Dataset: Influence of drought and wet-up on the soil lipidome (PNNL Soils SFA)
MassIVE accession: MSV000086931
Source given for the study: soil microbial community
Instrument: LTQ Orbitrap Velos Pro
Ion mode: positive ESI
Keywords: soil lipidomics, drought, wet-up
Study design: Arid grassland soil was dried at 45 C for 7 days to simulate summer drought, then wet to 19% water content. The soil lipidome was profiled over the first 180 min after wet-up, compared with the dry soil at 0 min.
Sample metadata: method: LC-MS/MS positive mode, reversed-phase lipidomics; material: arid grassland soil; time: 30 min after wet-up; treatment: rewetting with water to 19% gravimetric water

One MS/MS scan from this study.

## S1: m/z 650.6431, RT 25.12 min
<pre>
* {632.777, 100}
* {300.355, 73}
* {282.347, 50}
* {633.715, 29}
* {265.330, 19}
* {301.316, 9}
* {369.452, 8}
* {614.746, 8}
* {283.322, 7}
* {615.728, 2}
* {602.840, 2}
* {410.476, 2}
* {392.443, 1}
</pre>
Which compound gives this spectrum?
Composition C42H84NO3+; not identified further. This scan alone may not settle the call. Much of the strong signal is not assigned to this ion.
